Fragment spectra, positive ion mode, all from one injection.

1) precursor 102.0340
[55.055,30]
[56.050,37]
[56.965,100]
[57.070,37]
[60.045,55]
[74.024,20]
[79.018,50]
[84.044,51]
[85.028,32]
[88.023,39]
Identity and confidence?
No annotation. Elutes at 0.9 min.

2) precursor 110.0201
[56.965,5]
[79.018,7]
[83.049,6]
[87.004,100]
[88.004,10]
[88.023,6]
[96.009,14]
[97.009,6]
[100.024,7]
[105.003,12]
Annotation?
Probably not a sample metabolite as such: magnesium adduct ion, MgC2H4N3O+. Elutes at 0.9 min.

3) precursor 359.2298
[72.081,45] "C4H10N+"
[84.045,11] "C4H6NO+"
[84.081,12] "C5H10N+"
[86.097,92] "C5H12N+"
[129.102,10] "C6H13N2O+"
[130.050,52] "C5H8NO3+"
[147.077,100] "C5H11N2O3+"
[185.165,46] "C10H21N2O+"
[213.160,15] "C11H21N2O2+"
[260.160,9] "C11H22N3O4+"
Best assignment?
C16H31N4O5+; most likely C16H30N4O5 as [M+H]+. No structure assigned. Elutes at 0.6 min.
Possible structures for C16H30N4O5 [M+H]+ (probability): 0.21 Val-Leu-Gln, CC(C)CC(NC(=O)C(N)C(C)C)C(=O)NC(CCC(N)=O)C(=O)O | 0.12 Val-Ile-Gln, CCC(C)C(NC(=O)C(N)C(C)C)C(=O)NC(CCC(N)=O)C(=O)O | 0.67 not listed

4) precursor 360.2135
[70.065,6] "C4H8N+"
[72.081,45] "C4H10N+"
[86.097,100] "C5H12N+"
[87.100,6]
[132.102,6] "C6H14NO2+"
[148.061,14] "C5H10NO4+"
[185.165,54] "C10H21N2O+"
[186.169,6]
[199.181,8] "C11H23N2O+"
[213.160,21] "C11H21N2O2+"
What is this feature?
[M+H]+ of C16H29N3O6; a weak lead is Leu-Val-Glu, CC(C)CC(N)C(=O)NC(C(=O)NC(CCC(=O)O)C(=O)O)C(C)C or something close to it. Likely class: Polypeptides. Elutes at 0.9 min.
Possible structures for C16H29N3O6 [M+H]+ (probability): 0.08 Leu-Val-Glu, CC(C)CC(N)C(=O)NC(C(=O)NC(CCC(=O)O)C(=O)O)C(C)C | 0.06 Val-Leu-Glu, CC(C)CC(NC(=O)C(N)C(C)C)C(=O)NC(CCC(=O)O)C(=O)O | 0.86 not listed

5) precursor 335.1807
[70.065,33] "C4H8N+"
[72.081,28] "C4H10N+"
[84.081,30] "C5H10N+"
[86.096,63] "C5H12N+"
[120.081,22] "C8H10N+"
[122.060,32] "C7H8NO+"
[159.113,45] "C7H15N2O2+"
[192.077,32]
[235.144,20] "C13H19N2O2+"
[281.149,100] "C14H21N2O4+"
Identity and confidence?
Best ion formula, uncertain: C14H27N2O7+. Elutes at 0.9 min.

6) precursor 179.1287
[69.070,12] "C5H9+"
[70.065,46] "C4H8N+"
[72.081,39] "C4H10N+"
[74.060,11]
[84.045,17]
[84.081,83] "C5H10N+"
[86.097,100] "C5H12N+"
[129.102,34]
[130.087,27]
[147.113,26]
What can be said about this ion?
Best ion formula, uncertain: C9H15N4+. This spectrum alone may not be enough to confirm it. Elutes at 0.5 min.

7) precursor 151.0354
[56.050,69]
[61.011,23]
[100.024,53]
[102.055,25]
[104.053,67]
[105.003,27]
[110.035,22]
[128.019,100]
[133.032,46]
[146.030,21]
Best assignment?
Probably not a sample metabolite as such: magnesium adduct ion, MgC5H7N2O2+. A better scan would help confirm this. Elutes at 0.8 min.

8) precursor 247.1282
[56.050,18] "C3H6N+"
[72.081,22] "C4H10N+"
[86.096,100] "C5H12N+"
[88.039,37] "C3H6NO2+"
[104.053,56]
[132.102,64] "C6H14NO2+"
[141.102,21] "C7H13N2O+"
[166.086,24] "C9H12NO2+"
[201.124,49] "C9H17N2O3+"
[212.092,21] "C10H14NO4+"
Annotation?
[M+H]+ of C10H18N2O5; a weak lead is Asp-Ile, CCC(C)C(NC(=O)C(N)CC(=O)O)C(=O)O or something close to it. Likely class: Carboxylic acids and derivatives. Elutes at 0.8 min.
Possible structures for C10H18N2O5 [M+H]+ (probability): 0.62 Asp-Ile, CCC(C)C(NC(=O)C(N)CC(=O)O)C(=O)O | 0.11 aspartylleucine, CC(C)CC(NC(=O)C(N)CC(=O)O)C(=O)O | 0.27 not listed

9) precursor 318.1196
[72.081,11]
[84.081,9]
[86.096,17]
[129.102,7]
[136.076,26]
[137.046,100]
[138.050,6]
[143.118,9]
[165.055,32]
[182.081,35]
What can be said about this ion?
By mass alone: 86.096 C5H12N+, 84.081 C5H10N+, 72.081 C4H10N+. Commonly read as 86.096 (leucine or isoleucine immonium), though other structures fit. Elutes at 0.4 min.

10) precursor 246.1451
[72.081,24] "C4H10N+"
[86.097,100] "C5H12N+"
[87.055,26] "C3H7N2O+"
[88.039,20] "C3H6NO2+"
[132.102,53] "C6H14NO2+"
[141.102,29] "C7H13N2O+"
[166.086,40] "C9H12NO2+"
[187.108,25] "C8H15N2O3+"
[201.124,30] "C9H17N2O3+"
[212.092,36]
Which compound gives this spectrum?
C10H20N3O4+; most likely C10H19N3O4 as [M+H]+. No structure assigned. Likely class: Carboxylic acids and derivatives. Elutes at 0.7 min.
Possible structures for C10H19N3O4 [M+H]+ (probability): 0.12 Asn-Leu, CC(C)CC(NC(=O)C(N)CC(N)=O)C(=O)O | 0.04 Asparaginyl-Isoleucine, CCC(C)C(NC(=O)C(N)CC(N)=O)C(=O)O | 0.84 not listed

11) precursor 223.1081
[71.049,14] "C4H7O+"
[86.096,10] "C5H12N+"
[98.984,9]
[108.044,13] "C6H6NO+"
[120.081,100] "C8H10N+"
[121.084,11]
[155.010,42]
[166.086,46] "C9H12NO2+"
[177.102,16] "C10H13N2O+"
[178.122,8]
Annotation?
[M+H]+ of C11H14N2O3; probably Glycyl-phenylalanine, NCC(=O)NC(Cc1ccccc1)C(=O)O or a near isomer. Likely class: Carboxylic acids and derivatives. A better scan would help confirm this. Elutes at 0.9 min.
Possible structures for C11H14N2O3 [M+H]+ (probability): 0.79 Glycyl-phenylalanine, NCC(=O)NC(Cc1ccccc1)C(=O)O | 0.21 not listed

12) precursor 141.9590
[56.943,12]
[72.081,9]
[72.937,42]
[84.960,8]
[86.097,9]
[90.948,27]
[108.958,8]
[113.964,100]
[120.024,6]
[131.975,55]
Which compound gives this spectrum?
Likely inorganic or metal-containing ion. Elutes at 0.9 min.

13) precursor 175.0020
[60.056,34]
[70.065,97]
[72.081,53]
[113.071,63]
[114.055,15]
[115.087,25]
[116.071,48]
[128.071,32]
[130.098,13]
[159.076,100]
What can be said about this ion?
No annotation. Elutes at 0.4 min.

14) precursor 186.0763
[69.070,35] "C5H9+"
[84.081,37] "C5H10N+"
[86.097,100] "C5H12N+"
[100.076,34] "C5H10NO+"
[128.107,48]
[140.071,87] "C7H10NO2+"
[140.144,49]
[145.134,55]
[168.066,69] "C8H10NO3+"
[169.097,47]
Annotation?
C8H12NO4+; most likely C8H11NO4 as [M+H]+. No structure assigned. Elutes at 0.9 min.

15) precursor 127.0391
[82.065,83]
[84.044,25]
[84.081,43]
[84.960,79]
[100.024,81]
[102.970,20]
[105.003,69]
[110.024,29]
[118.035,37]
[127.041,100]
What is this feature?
Unknown. Elutes at 0.8 min.

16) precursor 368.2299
[72.081,17] "C4H10N+"
[84.081,14] "C5H10N+"
[86.097,14] "C5H12N+"
[110.071,100] "C5H8N3+"
[120.081,23] "C8H10N+"
[164.118,20] "C9H14N3+"
[209.140,62] "C10H17N4O+"
[237.135,43] "C11H17N4O2+"
[315.133,24]
[368.230,16] "C17H30N5O4+ precursor"
Identity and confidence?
C17H30N5O4+; most likely C17H29N5O4 as [M+H]+. No structure assigned. Elutes at 0.9 min.
Possible structures for C17H29N5O4 [M+H]+ (probability): 0.17 CCC(C)C(NC(=O)C(NC(=O)C(N)Cc1cnc[nH]1)C(C)C)C(=O)O | 0.06 CC(C)CC(NC(=O)C(NC(=O)C(N)Cc1cnc[nH]1)C(C)C)C(=O)O | 0.77 not listed

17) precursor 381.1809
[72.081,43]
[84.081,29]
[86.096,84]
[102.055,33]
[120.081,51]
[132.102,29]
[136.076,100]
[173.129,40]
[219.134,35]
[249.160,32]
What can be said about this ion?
By mass alone: 120.081 C8H10N+, 102.055 C4H8NO2+, 86.096 C5H12N+, 84.081 C5H10N+, 72.081 C4H10N+. Commonly read as 120.081 (phenylalanine immonium), 86.096 (leucine or isoleucine immonium), 84.081 (lysine or pipecolate immonium), though other structures fit. Candidate ion formulas, none certain: C22H25N2O4+ (score 0.37, explains 92%). Elutes at 0.8 min.

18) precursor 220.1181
[60.045,85] "C2H6NO+"
[72.081,21] "C4H10N+"
[86.097,81] "C5H12N+"
[90.055,100] "C3H8NO2+"
[116.034,15] "C4H6NO3+"
[132.102,74] "C6H14NO2+"
[173.129,48]
[184.097,22] "C9H14NO3+"
[202.108,32] "C9H16NO4+"
[220.118,29] "C9H18NO5+ precursor"
Annotation?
[M+H]+ of C9H17NO5; best candidate, uncertain: pantothenic acid, CC(C)(CO)C(O)C(=O)NCCC(=O)O. Elutes at 0.5 min.
Possible structures for C9H17NO5 [M+H]+ (probability): 0.58 pantothenic acid, CC(C)(CO)C(O)C(=O)NCCC(=O)O | 0.42 not listed

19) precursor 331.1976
[72.081,47] "C4H10N+"
[86.097,100] "C5H12N+"
[89.071,9] "C3H9N2O+"
[132.102,10] "C6H14NO2+"
[173.092,9] "C7H13N2O3+"
[185.165,33] "C10H21N2O+"
[186.124,25] "C8H16N3O2+"
[199.181,19] "C11H23N2O+"
[200.103,7] "C8H14N3O3+"
[213.160,15] "C11H21N2O2+"
Which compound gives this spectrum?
[M+H]+ of C14H26N4O5; a weak lead is Asn-Val-Val, CC(C)C(NC(=O)C(NC(=O)C(N)CC(N)=O)C(C)C)C(=O)O or something close to it. Elutes at 0.9 min.
Possible structures for C14H26N4O5 [M+H]+ (probability): 0.37 Asn-Val-Val, CC(C)C(NC(=O)C(NC(=O)C(N)CC(N)=O)C(C)C)C(=O)O | 0.63 not listed

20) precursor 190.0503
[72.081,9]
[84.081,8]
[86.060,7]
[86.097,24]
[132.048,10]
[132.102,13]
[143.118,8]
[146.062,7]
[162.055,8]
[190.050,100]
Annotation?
Composition C10H8NO3+; not identified further. Another ion of the same compound would help confirm this. Elutes at 0.9 min.

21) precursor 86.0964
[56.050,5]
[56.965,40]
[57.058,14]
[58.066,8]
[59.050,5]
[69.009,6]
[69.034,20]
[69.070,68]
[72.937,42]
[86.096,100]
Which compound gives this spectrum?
Composition C5H12N+; not identified further. May be an in-source fragment. Elutes at 0.8 min.

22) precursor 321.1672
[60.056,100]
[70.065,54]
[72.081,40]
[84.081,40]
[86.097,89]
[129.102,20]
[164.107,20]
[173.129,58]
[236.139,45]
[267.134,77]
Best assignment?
By mass alone: 86.097 C5H12N+, 84.081 C5H10N+, 72.081 C4H10N+, 70.065 C4H8N+. Commonly read as 86.097 (leucine or isoleucine immonium), 84.081 (lysine or pipecolate immonium), 70.065 (proline immonium), though other structures fit. Elutes at 0.6 min.

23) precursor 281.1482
[72.081,77] "C4H10N+"
[84.081,12] "C5H10N+"
[86.096,11] "C5H12N+"
[104.053,7]
[120.081,15] "C8H10N+"
[129.102,7] "C6H13N2O+"
[136.076,100] "C8H10NO+"
[137.079,10]
[182.081,13] "C9H12NO3+"
[281.149,14] "C14H21N2O4+ precursor"
Best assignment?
[M+H]+ of C14H20N2O4; a weak lead is Val-Tyr, CC(C)C(N)C(=O)NC(Cc1ccc(O)cc1)C(=O)O or something close to it. Likely class: Carboxylic acids and derivatives. Elutes at 0.8 min.
Possible structures for C14H20N2O4 [M+H]+ (probability): 0.21 Val-Tyr, CC(C)C(N)C(=O)NC(Cc1ccc(O)cc1)C(=O)O | 0.05 Tyrosyl-Valine, CC(C)C(NC(=O)C(N)Cc1ccc(O)cc1)C(=O)O | 0.74 not listed

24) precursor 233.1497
[56.050,8] "C3H6N+"
[72.081,4] "C4H10N+"
[74.060,100] "C3H8NO+"
[86.097,31] "C5H12N+"
[87.100,5]
[101.071,4] "C4H9N2O+"
[132.102,28] "C6H14NO2+"
[187.144,17] "C9H19N2O2+"
[215.139,5] "C10H19N2O3+"
[233.150,12] "C10H21N2O4+ precursor"
Identity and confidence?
C10H21N2O4+; most likely C10H20N2O4 as [M+H]+. No structure assigned. Likely class: Carboxylic acids and derivatives. Elutes at 0.6 min.
Possible structures for C10H20N2O4 [M+H]+ (probability): 0.30 Threonylleucine, CC(C)CC(NC(=O)C(N)C(C)O)C(=O)O | 0.10 Thr-Ile, CCC(C)C(NC(=O)C(N)C(C)O)C(=O)O | 0.60 not listed

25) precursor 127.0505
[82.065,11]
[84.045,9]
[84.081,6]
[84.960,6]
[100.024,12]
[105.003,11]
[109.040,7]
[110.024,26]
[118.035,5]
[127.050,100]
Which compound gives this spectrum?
[M+H]+ of C5H6N2O2; best candidate, uncertain: Thymine, Cc1cnc(O)nc1O. Elutes at 0.5 min.

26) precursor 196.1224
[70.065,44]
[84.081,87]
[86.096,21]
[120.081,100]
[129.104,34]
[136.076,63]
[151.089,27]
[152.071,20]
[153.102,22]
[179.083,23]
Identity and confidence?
By mass alone: 120.081 C8H10N+, 86.096 C5H12N+. Commonly read as 120.081 (phenylalanine immonium), 86.096 (leucine or isoleucine immonium), though other structures fit. Elutes at 0.9 min.

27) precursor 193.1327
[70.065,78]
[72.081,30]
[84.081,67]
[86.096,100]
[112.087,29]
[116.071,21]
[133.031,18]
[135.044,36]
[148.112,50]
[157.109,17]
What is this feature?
Precursor loses CH3NO to 148.112. Candidate ion formulas, none certain: C11H17N2O+ (score 0.72, explains 64%). Top candidate: [M+H]+ of C11H16N2O. If C11H17N2O+: main product ions: 148.112 C10H14N+, 86.096 C5H12N+, 84.081 C5H10N+, 72.081 C4H10N+, 70.065 C4H8N+. Elutes at 0.8 min.

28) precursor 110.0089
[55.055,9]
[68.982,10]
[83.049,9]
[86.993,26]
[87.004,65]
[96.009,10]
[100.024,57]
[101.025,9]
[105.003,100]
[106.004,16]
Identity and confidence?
Probably not a sample metabolite as such: magnesium adduct ion, MgC3H4NO2+. Elutes at 0.7 min.

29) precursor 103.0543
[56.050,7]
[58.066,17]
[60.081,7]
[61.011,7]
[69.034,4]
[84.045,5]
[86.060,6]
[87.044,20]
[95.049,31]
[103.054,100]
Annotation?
Composition C8H7+; not identified further. A better scan would help confirm this. Elutes at 0.6 min.

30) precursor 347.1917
[60.045,22] "C2H6NO+"
[72.081,44] "C4H10N+"
[74.060,32] "C3H8NO+"
[84.081,24] "C5H10N+"
[86.096,100] "C5H12N+"
[132.102,35] "C6H14NO2+"
[171.077,28] "C7H11N2O3+"
[189.087,30] "C7H13N2O4+"
[216.098,27] "C8H14N3O4+"
[217.082,33] "C8H13N2O5+"
Annotation?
C14H27N4O6+; most likely C14H26N4O6 as [M+H]+. No structure assigned. Elutes at 0.8 min.

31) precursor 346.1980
[72.081,45] "C4H10N+"
[84.081,8] "C5H10N+"
[86.097,100] "C5H12N+"
[173.129,16] "C8H17N2O2+"
[185.165,47] "C10H21N2O+"
[186.112,7] "C9H16NO3+"
[186.169,6]
[200.140,9] "C9H18N3O2+"
[201.124,8] "C9H17N2O3+"
[213.160,17] "C11H21N2O2+"
Best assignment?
C15H28N3O6+; most likely C15H27N3O6 as [M+H]+. No structure assigned. Elutes at 0.6 min.
Possible structures for C15H27N3O6 [M+H]+ (probability): 0.11 Val-Leu-Asp, CC(C)CC(NC(=O)C(N)C(C)C)C(=O)NC(CC(=O)O)C(=O)O | 0.05 Val-Ile-Asp, CCC(C)C(NC(=O)C(N)C(C)C)C(=O)NC(CC(=O)O)C(=O)O | 0.03 Leu-Val-Asp, CC(C)CC(N)C(=O)NC(C(=O)NC(CC(=O)O)C(=O)O)C(C)C | 0.81 not listed

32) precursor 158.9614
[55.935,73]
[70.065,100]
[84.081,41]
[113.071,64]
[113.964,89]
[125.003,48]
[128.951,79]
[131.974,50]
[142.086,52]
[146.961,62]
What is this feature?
Probably not a sample metabolite as such: iron adduct ion, FeC3H5NO3+. Elutes at 0.8 min.

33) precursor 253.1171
[72.081,25] "C4H10N+"
[84.081,88] "C5H10N+"
[86.097,28] "C5H12N+"
[110.071,31]
[118.086,20] "C5H12NO2+"
[126.055,24] "C6H8NO2+"
[130.087,38] "C6H12NO2+"
[137.046,100]
[153.066,21] "C7H9N2O2+"
[253.117,35] "C12H17N2O4+ precursor"
What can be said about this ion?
Best ion formula, uncertain: C12H17N2O4+. Elutes at 0.4 min.

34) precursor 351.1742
[72.081,93] "C4H10N+"
[84.081,82] "C5H10N+"
[86.060,77] "C4H8NO+"
[86.097,92] "C5H12N+"
[114.092,74] "C6H12NO+"
[120.081,90] "C8H10N+"
[129.102,57] "C6H13N2O+"
[189.124,61] "C8H17N2O3+"
[231.134,100] "C10H19N2O4+"
[267.134,89] "C13H19N2O4+"
What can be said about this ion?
C14H27N2O8+; most likely C14H26N2O8 as [M+H]+. No structure assigned. A better scan would help confirm this. Elutes at 0.6 min.

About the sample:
Sample origin: Mus musculus
Acquired on: Q-Exactive
Preparation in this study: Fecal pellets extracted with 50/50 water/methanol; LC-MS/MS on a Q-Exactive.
Treatment: intermittent hypoxia (IHH)
Latitude and longitude as deposited: 32.84 N, 117.26 W
Cage: 5
Material: feces
Medium: high-fat diet
Genotype: LDLR knockout
Dose: 6 weeks
Setting: In chamber
Extract: 50/50 water/methanol
Time: collection 1
Title: Mouse Fecal Metabolites
Repository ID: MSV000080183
